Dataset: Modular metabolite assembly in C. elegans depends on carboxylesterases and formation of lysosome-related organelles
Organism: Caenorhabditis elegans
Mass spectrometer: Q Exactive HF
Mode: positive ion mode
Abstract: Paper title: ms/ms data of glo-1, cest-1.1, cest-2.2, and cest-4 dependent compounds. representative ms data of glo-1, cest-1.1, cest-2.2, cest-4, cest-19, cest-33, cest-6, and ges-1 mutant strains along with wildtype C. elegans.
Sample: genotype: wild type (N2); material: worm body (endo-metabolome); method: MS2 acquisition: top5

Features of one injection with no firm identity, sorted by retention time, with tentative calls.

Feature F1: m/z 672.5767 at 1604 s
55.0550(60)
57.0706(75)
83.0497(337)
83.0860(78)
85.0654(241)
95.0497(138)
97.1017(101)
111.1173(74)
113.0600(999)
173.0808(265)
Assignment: C39H78NO7+; most likely C39H74O7 as [M+NH4]+. No structure assigned.
Assigned peaks: m/z 55.0550 C4H7+ | m/z 57.0706 C4H9+ | m/z 83.0497 C5H7O+ | m/z 83.0860 C6H11+ | m/z 85.0654 C5H9O+ | m/z 95.0497 C6H7O+ | m/z 97.1017 C7H13+ | m/z 111.1173 C8H15+ | m/z 113.0600 C6H9O2+ | m/z 173.0808 C8H13O4+

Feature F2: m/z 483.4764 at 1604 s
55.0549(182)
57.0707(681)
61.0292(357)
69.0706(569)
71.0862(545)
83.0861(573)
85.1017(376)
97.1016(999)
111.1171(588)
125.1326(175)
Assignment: C31H63O3+; most likely C31H62O3 as [M+H]+. No structure assigned. Class: Fatty Acyls.
Ranked candidates for C31H62O3 [M+H]+: CC(=O)OCCCCCCCCCCCCCCCCCCCCCCCCCCCCCO (in silico), p=14% | 3-hydroxy-2,4-dimethylheptacosyl acetate, CCCCCCCCCCCCCCCCCCCCCCCC(C)C(O)C(C)COC(C)=O, p=4% | other, p=82%
Assigned peaks: m/z 55.0549 C4H7+ | m/z 57.0707 C4H9+ | m/z 61.0292 C2H5O2+ | m/z 69.0706 C5H9+ | m/z 71.0862 C5H11+ | m/z 83.0861 C6H11+ | m/z 85.1017 C6H13+ | m/z 97.1016 C7H13+ | m/z 111.1171 C8H15+ | m/z 125.1326 C9H17+

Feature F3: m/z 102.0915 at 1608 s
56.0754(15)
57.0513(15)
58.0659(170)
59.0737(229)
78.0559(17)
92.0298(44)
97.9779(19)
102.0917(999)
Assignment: Best ion formula, uncertain: C5H12NO+.
Assigned peaks: m/z 58.0659 C3H8N+ | m/z 102.0917 precursor

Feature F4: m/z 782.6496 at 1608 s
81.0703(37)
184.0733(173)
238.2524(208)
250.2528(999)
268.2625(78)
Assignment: The ion is C46H88NO8+.

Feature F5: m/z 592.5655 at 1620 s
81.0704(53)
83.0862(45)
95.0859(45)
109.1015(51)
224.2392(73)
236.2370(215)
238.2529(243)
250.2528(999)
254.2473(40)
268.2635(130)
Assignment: The ion is C38H74NO3+.

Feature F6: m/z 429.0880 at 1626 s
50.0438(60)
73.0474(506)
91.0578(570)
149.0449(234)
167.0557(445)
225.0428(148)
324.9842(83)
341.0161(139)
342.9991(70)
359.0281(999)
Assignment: Likely siloxane background ion.

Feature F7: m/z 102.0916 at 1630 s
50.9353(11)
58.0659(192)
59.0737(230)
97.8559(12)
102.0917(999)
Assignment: Best ion formula, uncertain: C5H12NO+.
Assigned peaks: m/z 58.0659 C3H8N+ | m/z 102.0917 precursor

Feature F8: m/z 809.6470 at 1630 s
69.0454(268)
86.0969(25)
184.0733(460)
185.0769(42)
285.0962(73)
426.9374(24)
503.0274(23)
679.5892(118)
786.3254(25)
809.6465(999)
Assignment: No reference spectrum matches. Formula: undetermined. Low-mass fragments fit 86.0969 C5H12N+, 69.0454 C3H5N2+.

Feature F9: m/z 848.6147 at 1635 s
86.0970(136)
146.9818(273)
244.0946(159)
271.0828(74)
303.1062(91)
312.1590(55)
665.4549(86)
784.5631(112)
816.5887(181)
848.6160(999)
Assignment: Best ion formula, uncertain: C49H87NO8P+. A better scan would help confirm this.

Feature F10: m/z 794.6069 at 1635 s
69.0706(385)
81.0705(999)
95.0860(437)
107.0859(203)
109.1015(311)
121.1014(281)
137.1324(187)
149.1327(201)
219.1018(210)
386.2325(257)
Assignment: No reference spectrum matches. Formula: undetermined. Low-mass fragments fit 149.1327 C11H17+, 137.1324 C10H17+, 121.1014 C9H13+, 109.1015 C8H13+, 107.0859 C8H11+, 95.0860 C7H11+, 81.0705 C6H9+, 69.0706 C5H9+.

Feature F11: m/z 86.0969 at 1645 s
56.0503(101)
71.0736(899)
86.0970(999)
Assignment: Best ion formula, uncertain: C5H12N+.
Ranked candidates: n,n,n-trimethylethenaminium, C=C[N+](C)(C)C as [M]+, p=17% | diethyl(methanidylidene)azanium, [CH-]=[N+](CC)CC as [M+H]+, p=7% | N-ethenyl-N-methylethanamine, C=CN(C)CC as [M+H]+, p=3% | other, p=73%
Assigned peaks: m/z 56.0503 C3H6N+ | m/z 86.0970 precursor

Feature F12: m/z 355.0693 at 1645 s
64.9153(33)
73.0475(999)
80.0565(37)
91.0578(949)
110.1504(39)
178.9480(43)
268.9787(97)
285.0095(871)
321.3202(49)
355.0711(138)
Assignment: Likely siloxane background ion.

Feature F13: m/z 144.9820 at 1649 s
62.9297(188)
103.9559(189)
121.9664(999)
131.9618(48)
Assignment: Likely inorganic or metal-containing ion.

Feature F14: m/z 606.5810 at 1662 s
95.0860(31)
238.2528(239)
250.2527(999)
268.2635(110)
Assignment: The ion is C39H76NO3+.

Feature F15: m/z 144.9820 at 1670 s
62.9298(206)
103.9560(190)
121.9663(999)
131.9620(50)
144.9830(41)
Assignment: Likely inorganic or metal-containing ion.

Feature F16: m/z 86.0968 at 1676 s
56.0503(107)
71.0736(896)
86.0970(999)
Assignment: Best ion formula, uncertain: C5H12N+.
Ranked candidates: n,n,n-trimethylethenaminium, C=C[N+](C)(C)C as [M]+, p=17% | diethyl(methanidylidene)azanium, [CH-]=[N+](CC)CC as [M+H]+, p=7% | N-ethenyl-N-methylethanamine, C=CN(C)CC as [M+H]+, p=3% | other, p=73%
Assigned peaks: m/z 56.0503 C3H6N+ | m/z 86.0970 precursor
